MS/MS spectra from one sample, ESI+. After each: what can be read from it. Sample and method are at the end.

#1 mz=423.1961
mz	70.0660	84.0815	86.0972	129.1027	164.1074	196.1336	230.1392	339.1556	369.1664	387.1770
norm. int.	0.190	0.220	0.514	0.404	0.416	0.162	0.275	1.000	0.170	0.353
ion	C4H8N+	C5H10N+	C5H12N+	C6H13N2O+	C10H14NO+	C11H18NO2+	C11H20NO4+	C16H23N2O6+	C17H25N2O7+	C17H27N2O8+
C17H31N2O10+; most likely C17H30N2O10 as [M+H]+. No structure assigned. This scan alone may not settle the call. Confidence 0.79. Retention 0.9 min.
Possible structures for C17H30N2O10 [M+H]+ (probability): N-Fructosyl isoleucylglutamate, CCC(C)C(NCC1(O)OCC(O)C(O)C1O)C(=O)NC(CCC(=O)O)C(=O)O 10%; CC(C)CC(NCC(=O)C(O)C(O)C(O)CO)C(=O)NC(CCC(=O)O)C(=O)O (in silico) 7%; none of these 83%

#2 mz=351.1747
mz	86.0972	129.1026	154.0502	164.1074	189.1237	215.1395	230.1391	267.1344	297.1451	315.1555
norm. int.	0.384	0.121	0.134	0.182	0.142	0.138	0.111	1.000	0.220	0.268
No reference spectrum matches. No formula scored well. By mass alone: 164.1074 C10H14NO+, 154.0502 C7H8NO3+, 129.1026 C6H13N2O+, 86.0972 C5H12N+. Retention 0.9 min.

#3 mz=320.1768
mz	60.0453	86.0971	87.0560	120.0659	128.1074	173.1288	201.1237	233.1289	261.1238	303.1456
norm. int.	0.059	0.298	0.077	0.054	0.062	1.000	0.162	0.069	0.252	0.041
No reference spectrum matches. No formula scored well. By mass alone: 173.1288 C8H17N2O2+, 128.1074 C7H14NO+, 120.0659 C4H10NO3+, 87.0560 C3H7N2O+, 86.0971 C5H12N+, 60.0453 C2H6NO+. Retention 0.9 min.

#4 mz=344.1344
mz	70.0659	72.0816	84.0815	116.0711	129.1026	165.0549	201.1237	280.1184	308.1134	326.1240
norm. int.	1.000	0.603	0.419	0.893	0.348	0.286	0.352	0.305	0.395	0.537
ion	C4H8N+	C4H10N+	C5H10N+	C5H10NO2+	-	C9H9O3+	-	C14H18NO5+	C15H18NO6+	C15H20NO7+
Tentatively N-Fructosyl tyrosine, O=C(O)C(Cc1ccc(O)cc1)NCC1(O)OC(CO)C(O)C1O or a related isomer (C15H21NO8, [M+H]+). Confidence 0.68. Retention 1.0 min.
Possible structures for C15H21NO8 [M+H]+ (probability): N-Fructosyl tyrosine, O=C(O)C(Cc1ccc(O)cc1)NCC1(O)OC(CO)C(O)C1O 13%; N-(1-deoxy-fructopyranos-1-yl)-tyrosine betaine, O=C(O)C(Cc1ccc(O)cc1)NCC1(O)OCC(O)C(O)C1O 6%; O=C(O)C(Cc1ccc(O)cc1)NC1(CO)OC(CO)C(O)C1O 5%; O=C(O)C(Cc1ccc(O)cc1)NCC(=O)C(O)C(O)C(O)CO 3%; none of these 73%

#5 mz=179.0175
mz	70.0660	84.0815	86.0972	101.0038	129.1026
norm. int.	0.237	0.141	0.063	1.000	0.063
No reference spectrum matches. No formula scored well. Retention 1.0 min.

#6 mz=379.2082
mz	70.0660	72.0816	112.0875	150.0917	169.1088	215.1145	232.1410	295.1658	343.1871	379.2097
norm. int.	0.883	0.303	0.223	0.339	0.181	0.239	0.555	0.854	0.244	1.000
ion	C4H8N+	C4H10N+	C5H10N3+	C9H12NO+	C7H13N4O+	C8H15N4O3+	C8H18N5O3+	C15H23N2O4+	-	precursor
[M+H]+ of C17H26N6O4; probably Arg-Gly-Phe, NC(N)=NCCCC(N)C(=O)NCC(=O)NC(Cc1ccccc1)C(=O)O or a near isomer. Confidence 0.72. Retention 1.0 min.
Possible structures for C17H26N6O4 [M+H]+ (probability): Arg-Gly-Phe, NC(N)=NCCCC(N)C(=O)NCC(=O)NC(Cc1ccccc1)C(=O)O 72%; none of these 28%

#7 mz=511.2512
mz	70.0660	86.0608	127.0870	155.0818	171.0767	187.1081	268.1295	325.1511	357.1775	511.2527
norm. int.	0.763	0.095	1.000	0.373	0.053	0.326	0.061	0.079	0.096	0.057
ion	C4H8N+	C4H8NO+	C6H11N2O+	C7H11N2O2+	C7H11N2O3+	C8H15N2O3+	C12H18N3O4+	C14H21N4O5+	C15H25N4O6+	precursor
Tentatively CC(NC(=O)C1CCCN1C(=O)CNC(=O)C1CC(O)CN1C(=O)C1CCCN1C(=O)CN)C(=O)O or a related isomer (C22H34N6O8, [M+H]+). Likely class: Polypeptides. Confidence 0.65. Retention 1.0 min.
Possible structures for C22H34N6O8 [M+H]+ (probability): CC(NC(=O)C1CCCN1C(=O)CNC(=O)C1CC(O)CN1C(=O)C1CCCN1C(=O)CN)C(=O)O 65%; none of these 35%

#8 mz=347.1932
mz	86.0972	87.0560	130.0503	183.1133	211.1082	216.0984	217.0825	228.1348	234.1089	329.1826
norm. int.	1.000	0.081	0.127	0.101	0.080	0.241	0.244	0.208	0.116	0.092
ion	C5H12N+	C3H7N2O+	C5H8NO3+	C9H15N2O2+	C10H15N2O3+	C8H14N3O4+	C8H13N2O5+	C10H18N3O3+	C8H16N3O5+	C14H25N4O5+
Tentatively Ile-Asn-Thr, CCC(C)C(N)C(=O)NC(CC(N)=O)C(=O)NC(C(=O)O)C(C)O or a related isomer (C14H26N4O6, [M+H]+). Likely class: Polypeptides. Confidence 0.52. Retention 1.0 min.
Possible structures for C14H26N4O6 [M+H]+ (probability): Ile-Asn-Thr, CCC(C)C(N)C(=O)NC(CC(N)=O)C(=O)NC(C(=O)O)C(C)O 42%; Leu-Asn-Thr, CC(C)CC(N)C(=O)NC(CC(N)=O)C(=O)NC(C(=O)O)C(C)O 7%; none of these 51%

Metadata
Sample origin: Bacteroides vulgatus
Acquired on: Q Exactive
Run details: extract: methanol-water 1:1; time: 18 h; strain: ATCC 8482; treatment: no chemical mixture (control); method: C18 reverse phase, positive ESI, Q Exactive
Study: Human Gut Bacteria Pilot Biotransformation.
Tags: biotransformation, hamburger
